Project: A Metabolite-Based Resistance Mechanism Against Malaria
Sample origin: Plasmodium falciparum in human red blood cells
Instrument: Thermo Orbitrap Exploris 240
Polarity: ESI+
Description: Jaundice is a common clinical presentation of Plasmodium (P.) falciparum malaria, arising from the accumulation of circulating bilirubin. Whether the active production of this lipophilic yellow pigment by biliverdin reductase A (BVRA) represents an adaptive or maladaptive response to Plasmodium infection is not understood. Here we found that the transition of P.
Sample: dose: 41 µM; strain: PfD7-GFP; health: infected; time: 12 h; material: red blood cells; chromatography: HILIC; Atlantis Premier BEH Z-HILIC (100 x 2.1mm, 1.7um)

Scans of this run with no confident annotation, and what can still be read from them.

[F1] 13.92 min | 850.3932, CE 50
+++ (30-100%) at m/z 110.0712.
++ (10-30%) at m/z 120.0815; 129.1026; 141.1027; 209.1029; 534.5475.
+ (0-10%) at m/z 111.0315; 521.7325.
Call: By mass alone: 129.1026 C6H13N2O+, 110.0712 C5H8N3+. No formula scored well. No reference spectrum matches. The spectrum may be mixed.

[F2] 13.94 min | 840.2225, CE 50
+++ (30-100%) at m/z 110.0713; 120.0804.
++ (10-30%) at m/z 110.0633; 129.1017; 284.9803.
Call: By mass alone: 120.0804 C8H10N+, 110.0713 C5H8N3+. No formula scored well. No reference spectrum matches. The spectrum may be mixed.

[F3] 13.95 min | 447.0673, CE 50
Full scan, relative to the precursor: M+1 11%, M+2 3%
+++ (30-100%) at m/z 112.0505 [C4H6N3O+].
+ (0-10%) at m/z 66.4508; 67.6172; 87.6197; 94.8123; 97.0291 [C5H5O2+]; 131.8143; 141.7765; 156.0654 [C7H10NO3+].
Call: Tentatively Cdp-ethanolamine, NCCOP(=O)(O)OP(=O)(O)OCC1OC(n2ccc(N)nc2=O)C(O)C1O (C11H20N4O11P2, [M+H]+). Confidence 0.68.
Structure candidates for C11H20N4O11P2 [M+H]+, most likely first: Cdp-ethanolamine, NCCOP(=O)(O)OP(=O)(O)OCC1OC(n2ccc(N)nc2=O)C(O)C1O (68%); something else (32%)

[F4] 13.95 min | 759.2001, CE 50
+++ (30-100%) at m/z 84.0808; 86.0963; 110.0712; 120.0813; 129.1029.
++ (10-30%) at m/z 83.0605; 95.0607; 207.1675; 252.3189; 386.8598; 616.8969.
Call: By mass alone: 110.0712 C5H8N3+, 95.0607 C5H7N2+, 86.0963 C5H12N+, 84.0808 C5H10N+, 83.0605 C4H7N2+. No formula scored well. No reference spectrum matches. The spectrum may be mixed.

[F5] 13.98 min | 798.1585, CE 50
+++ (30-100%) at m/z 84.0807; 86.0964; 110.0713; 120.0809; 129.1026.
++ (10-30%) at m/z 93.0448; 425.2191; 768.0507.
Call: By mass alone: 129.1026 C6H13N2O+, 120.0809 C8H10N+, 110.0713 C5H8N3+, 93.0448 C5H5N2+, 86.0964 C5H12N+, 84.0807 C5H10N+. No formula scored well. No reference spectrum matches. The spectrum may be mixed.

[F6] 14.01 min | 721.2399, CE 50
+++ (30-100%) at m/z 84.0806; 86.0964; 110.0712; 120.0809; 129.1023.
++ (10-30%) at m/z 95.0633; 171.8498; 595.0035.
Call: By mass alone: 129.1023 C6H13N2O+, 120.0809 C8H10N+, 110.0712 C5H8N3+, 86.0964 C5H12N+, 84.0806 C5H10N+. Tentative formulas, best first: C28H41N4O18+ (79% of fragment height). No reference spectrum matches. The spectrum may be mixed.

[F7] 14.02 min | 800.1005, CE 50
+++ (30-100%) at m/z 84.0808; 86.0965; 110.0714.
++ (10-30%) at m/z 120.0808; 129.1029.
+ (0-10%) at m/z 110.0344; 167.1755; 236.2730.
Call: By mass alone: 120.0808 C8H10N+, 110.0714 C5H8N3+, 110.0344 C4H4N3O+, 86.0965 C5H12N+, 84.0808 C5H10N+. No formula scored well. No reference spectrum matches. The spectrum may be mixed.

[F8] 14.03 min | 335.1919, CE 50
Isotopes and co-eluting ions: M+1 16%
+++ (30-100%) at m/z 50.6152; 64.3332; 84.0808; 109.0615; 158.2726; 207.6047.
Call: The ion is C13H27N4O6+. A better scan would help confirm this. Much of the strong signal is not assigned to this ion.

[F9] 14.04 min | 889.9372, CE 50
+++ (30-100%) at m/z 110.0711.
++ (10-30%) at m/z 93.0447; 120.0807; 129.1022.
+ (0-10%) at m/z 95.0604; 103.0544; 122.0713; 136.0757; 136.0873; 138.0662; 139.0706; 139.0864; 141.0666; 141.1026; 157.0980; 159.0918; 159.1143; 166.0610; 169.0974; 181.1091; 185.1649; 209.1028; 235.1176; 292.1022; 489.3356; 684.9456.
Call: By mass alone: 169.0974 C8H13N2O2+, 141.1026 C7H13N2O+, 136.0757 C8H10NO+, 129.1022 C6H13N2O+, 120.0807 C8H10N+, 110.0711 C5H8N3+, 95.0604 C5H7N2+, 93.0447 C5H5N2+. No formula scored well. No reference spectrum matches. The spectrum may be mixed.

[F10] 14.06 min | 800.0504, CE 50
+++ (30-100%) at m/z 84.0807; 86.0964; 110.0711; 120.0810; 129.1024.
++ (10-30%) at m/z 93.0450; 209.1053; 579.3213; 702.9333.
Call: By mass alone: 129.1024 C6H13N2O+, 120.0810 C8H10N+, 110.0711 C5H8N3+, 93.0450 C5H5N2+, 86.0964 C5H12N+, 84.0807 C5H10N+. No formula scored well. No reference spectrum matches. The spectrum may be mixed.

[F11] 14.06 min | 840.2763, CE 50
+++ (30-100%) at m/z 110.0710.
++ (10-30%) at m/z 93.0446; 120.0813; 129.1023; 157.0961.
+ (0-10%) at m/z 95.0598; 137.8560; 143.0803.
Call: By mass alone: 129.1023 C6H13N2O+, 110.0710 C5H8N3+, 93.0446 C5H5N2+. No formula scored well. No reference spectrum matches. The spectrum may be mixed.

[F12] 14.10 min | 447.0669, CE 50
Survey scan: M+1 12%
+++ (30-100%) at m/z 112.0506 [C4H6N3O+].
+ (0-10%) at m/z 55.6481; 63.3257; 114.4744.
Call: Likely Cdp-ethanolamine, NCCOP(=O)(O)OP(=O)(O)OCC1OC(n2ccc(N)nc2=O)C(O)C1O or a close isomer (C11H20N4O11P2, [M+H]+). A better scan would help confirm this. Confidence 0.77.
Structure candidates for C11H20N4O11P2 [M+H]+, most likely first: Cdp-ethanolamine, NCCOP(=O)(O)OP(=O)(O)OCC1OC(n2ccc(N)nc2=O)C(O)C1O (42%); CC(N)OP(=O)(OCC1OC(n2ccc(N)nc2=O)C(O)C1O)OP(=O)(O)O (13%); NCCOP(=O)(OCC1OC(n2ccc(N)nc2=O)C(O)C1O)OP(=O)(O)O (5%); NCCOCC1OC(n2ccc(N)nc2=O)C(O)C1OP(=O)(O)OP(=O)(O)O (3%); something else (37%)

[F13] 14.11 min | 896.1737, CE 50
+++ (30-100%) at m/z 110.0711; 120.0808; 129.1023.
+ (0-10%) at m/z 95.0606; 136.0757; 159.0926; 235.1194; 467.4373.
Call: By mass alone: 136.0757 C8H10NO+, 129.1023 C6H13N2O+, 120.0808 C8H10N+, 110.0711 C5H8N3+, 95.0606 C5H7N2+. No formula scored well. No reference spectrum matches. The spectrum may be mixed.

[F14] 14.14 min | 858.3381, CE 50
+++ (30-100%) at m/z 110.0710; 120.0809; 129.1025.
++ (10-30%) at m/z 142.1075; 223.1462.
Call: By mass alone: 129.1025 C6H13N2O+, 120.0809 C8H10N+, 110.0710 C5H8N3+. No formula scored well. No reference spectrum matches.

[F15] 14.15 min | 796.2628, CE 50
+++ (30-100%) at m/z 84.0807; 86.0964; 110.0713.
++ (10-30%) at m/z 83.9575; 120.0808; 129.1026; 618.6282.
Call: By mass alone: 129.1026 C6H13N2O+, 120.0808 C8H10N+, 110.0713 C5H8N3+, 86.0964 C5H12N+, 84.0807 C5H10N+. No formula scored well. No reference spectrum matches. The spectrum may be mixed.
